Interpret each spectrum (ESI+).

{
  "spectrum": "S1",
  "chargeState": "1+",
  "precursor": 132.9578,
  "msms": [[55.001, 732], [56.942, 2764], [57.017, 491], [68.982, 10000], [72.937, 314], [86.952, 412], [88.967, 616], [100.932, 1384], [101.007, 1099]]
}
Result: Likely inorganic or metal-containing ion. Estimated probability 0.80. Elutes at 190 s.

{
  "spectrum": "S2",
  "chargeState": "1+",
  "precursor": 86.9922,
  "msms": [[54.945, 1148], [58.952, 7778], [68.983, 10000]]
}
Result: Likely inorganic or metal-containing ion. Estimated probability 0.80. Elutes at 192 s.

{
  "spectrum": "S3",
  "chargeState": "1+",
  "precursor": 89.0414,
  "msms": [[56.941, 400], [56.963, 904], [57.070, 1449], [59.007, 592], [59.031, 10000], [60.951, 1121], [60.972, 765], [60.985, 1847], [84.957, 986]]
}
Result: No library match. No confident formula. Precursor loses CH2O to 59.031. Elutes at 192 s.

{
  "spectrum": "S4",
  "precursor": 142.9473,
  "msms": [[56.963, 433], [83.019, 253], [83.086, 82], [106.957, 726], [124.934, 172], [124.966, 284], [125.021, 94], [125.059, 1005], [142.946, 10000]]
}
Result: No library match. No confident formula. Elutes at 193 s.

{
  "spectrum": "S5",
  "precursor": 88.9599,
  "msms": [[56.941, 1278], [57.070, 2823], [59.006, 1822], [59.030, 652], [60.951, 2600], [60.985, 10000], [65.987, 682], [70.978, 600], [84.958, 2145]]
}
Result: Likely inorganic or metal-containing ion. Estimated probability 0.80. Elutes at 195 s.

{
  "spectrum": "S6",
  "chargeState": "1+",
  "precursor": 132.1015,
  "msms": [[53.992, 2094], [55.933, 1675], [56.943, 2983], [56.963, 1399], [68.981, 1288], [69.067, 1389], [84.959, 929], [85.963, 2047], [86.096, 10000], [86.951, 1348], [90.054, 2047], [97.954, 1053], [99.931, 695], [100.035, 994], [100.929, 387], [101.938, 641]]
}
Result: Ion C6H14NO2+, likely [M+H]+ of C6H13NO2; structure open. Some main peaks are unassigned, so the spectrum may be mixed. Elutes at 195 s.

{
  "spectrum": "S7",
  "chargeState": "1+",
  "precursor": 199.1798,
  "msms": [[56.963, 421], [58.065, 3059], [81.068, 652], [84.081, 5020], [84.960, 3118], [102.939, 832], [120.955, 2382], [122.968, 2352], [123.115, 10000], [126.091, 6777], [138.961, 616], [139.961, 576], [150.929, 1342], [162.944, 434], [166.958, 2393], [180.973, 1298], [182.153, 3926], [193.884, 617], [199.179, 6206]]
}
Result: Tentatively N-(2,2,6,6-tetramethylpiperidin-4-yl)acetamide, CC(=O)NC1CC(C)(C)NC(C)(C)C1 (C11H22N2O, [M+H]+). Class: Piperidines. Estimated probability 0.54. Elutes at 199 s.
Candidates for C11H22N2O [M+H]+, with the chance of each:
  N-(2,2,6,6-tetramethylpiperidin-4-yl)acetamide, CC(=O)NC1CC(C)(C)NC(C)(C)C1 0.54
  other 0.46
Peak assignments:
  199.179: C11H23N2O+ (precursor)
  182.153: C11H20NO+ loss of NH3
  126.091: C7H12NO+ loss of C4H11N
  123.115: C9H15+ loss of C2H8N2O
  84.081: C5H10N+
  58.065: C3H8N+

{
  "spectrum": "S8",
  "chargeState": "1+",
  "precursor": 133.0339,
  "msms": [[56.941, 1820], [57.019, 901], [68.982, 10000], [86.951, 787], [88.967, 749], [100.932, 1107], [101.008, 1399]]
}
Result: Likely magnesium adduct ion: MgC3H9O4+. Estimated probability 0.74. Elutes at 201 s.

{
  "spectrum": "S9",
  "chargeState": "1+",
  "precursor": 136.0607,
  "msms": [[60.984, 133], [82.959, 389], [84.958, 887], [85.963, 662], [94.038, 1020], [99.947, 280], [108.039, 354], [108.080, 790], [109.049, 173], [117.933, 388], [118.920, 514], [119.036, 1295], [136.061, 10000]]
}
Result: Tentative composition C5H6N5+. A better scan would help confirm this. Elutes at 202 s.

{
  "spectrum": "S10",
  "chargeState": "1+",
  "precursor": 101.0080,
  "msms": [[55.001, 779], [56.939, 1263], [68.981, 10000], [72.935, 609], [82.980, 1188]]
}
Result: Likely inorganic or metal-containing ion. Estimated probability 0.80. Elutes at 207 s.

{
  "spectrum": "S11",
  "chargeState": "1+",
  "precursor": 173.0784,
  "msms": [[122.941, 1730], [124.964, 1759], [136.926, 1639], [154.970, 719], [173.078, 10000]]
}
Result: Likely inorganic or metal-containing ion. A better scan would help confirm this. Estimated probability 0.73. Elutes at 216 s.

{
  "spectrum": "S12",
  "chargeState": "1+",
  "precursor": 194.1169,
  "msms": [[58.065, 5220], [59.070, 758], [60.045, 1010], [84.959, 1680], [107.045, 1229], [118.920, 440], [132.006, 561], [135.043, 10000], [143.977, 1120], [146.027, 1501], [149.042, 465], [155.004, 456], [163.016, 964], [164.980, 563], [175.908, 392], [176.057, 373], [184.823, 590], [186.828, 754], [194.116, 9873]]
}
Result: The ion is C11H16NO2+. A better scan would help confirm this. Estimated probability 0.98. Elutes at 217 s.
Candidates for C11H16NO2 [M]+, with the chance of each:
  (4-carboxyphenyl)methyl-trimethylazanium, C[N+](C)(C)Cc1ccc(C(=O)O)cc1 0.47
  (3-carboxyphenyl)methyl-trimethylazanium, C[N+](C)(C)Cc1cccc(C(=O)O)c1 0.04
  other 0.49
Peak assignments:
  194.116: C11H16NO2+ (precursor)
  135.043: C8H7O2+ loss of C3H9N
  60.045: C2H6NO+
  58.065: C3H8N+

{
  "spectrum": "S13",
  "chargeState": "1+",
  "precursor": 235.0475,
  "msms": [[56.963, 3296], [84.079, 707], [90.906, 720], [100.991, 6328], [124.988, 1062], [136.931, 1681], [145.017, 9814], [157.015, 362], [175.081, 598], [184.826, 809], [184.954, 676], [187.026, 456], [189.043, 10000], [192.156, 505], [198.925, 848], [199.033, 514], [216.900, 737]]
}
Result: Likely calcium adduct ion: CaC7H15O6+. Estimated probability 0.58. Elutes at 218 s.

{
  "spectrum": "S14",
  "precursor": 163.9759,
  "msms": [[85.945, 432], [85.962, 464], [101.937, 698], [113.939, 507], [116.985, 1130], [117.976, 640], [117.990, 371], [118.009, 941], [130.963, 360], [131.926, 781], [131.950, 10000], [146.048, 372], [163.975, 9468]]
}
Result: Likely inorganic or metal-containing ion. Estimated probability 0.80. Elutes at 227 s.

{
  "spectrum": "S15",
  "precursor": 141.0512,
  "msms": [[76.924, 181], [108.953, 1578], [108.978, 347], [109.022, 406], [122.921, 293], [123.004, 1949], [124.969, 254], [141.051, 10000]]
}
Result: Tentative composition C5H10NaO3+. Elutes at 229 s.

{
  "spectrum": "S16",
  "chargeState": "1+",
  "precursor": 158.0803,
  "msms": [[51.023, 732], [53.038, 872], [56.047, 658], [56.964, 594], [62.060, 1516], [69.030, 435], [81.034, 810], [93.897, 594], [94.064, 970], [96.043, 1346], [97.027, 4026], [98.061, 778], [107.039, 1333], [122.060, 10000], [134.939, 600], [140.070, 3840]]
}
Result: Tentative composition C7H12NO3+. A better scan would help confirm this. Estimated probability 0.89. Elutes at 230 s.
Candidates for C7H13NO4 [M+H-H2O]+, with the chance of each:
  Calistegin B2, OC1C2CCC(O)(N2)C(O)C1O 0.23
  other 0.77
Peak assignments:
  140.070: C7H10NO2+ loss of H2O
  122.060: C7H8NO+ loss of 2 H2O
  96.043: C5H6NO+ loss of C2H6O2
  94.064: C6H8N+ loss of CH2O2 + H2O
  62.060: C2H8NO+ loss of C5H4O2
  53.038: C4H5+
  51.023: C4H3+

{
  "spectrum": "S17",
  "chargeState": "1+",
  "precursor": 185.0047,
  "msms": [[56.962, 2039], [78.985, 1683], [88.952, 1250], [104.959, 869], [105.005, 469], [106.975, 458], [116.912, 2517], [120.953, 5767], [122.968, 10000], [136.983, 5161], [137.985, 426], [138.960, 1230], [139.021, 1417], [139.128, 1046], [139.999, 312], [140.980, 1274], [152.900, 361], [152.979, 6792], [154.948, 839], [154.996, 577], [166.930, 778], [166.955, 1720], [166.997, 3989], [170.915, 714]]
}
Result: Likely inorganic or metal-containing ion. Estimated probability 0.80. Elutes at 234 s.

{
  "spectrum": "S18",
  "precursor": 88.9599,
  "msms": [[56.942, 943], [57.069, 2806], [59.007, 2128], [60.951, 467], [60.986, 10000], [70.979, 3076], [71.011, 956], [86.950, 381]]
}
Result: Likely inorganic or metal-containing ion. Estimated probability 0.80. Elutes at 235 s.

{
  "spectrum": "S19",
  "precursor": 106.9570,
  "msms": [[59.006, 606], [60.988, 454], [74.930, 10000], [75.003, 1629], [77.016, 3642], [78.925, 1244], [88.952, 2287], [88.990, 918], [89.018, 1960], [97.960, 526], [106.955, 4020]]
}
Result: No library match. No confident formula. Precursor loses C2H4 to 78.925, CH4O to 74.930. Elutes at 237 s.

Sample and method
Species: Mus musculus
Mass spectrometer: 6545 Q-TOF LC/MS
Preparation in this study: BALF extracted with chloroform-methanol-water (1:3:1); LC-MS/MS on Agilent 6545 Q-TOF, Poroshell 120 SB-C18 column (2.1x100 mm, 2.7 um), positive mode.
Sample: health: ARDS model; material: bronchoalveolar lavage fluid; treatment: sham (no EV treatment); latitude and longitude as deposited: 40.00 N, 83.02 W; extract: chloroform-methanol-water (1:3:1)
Dataset: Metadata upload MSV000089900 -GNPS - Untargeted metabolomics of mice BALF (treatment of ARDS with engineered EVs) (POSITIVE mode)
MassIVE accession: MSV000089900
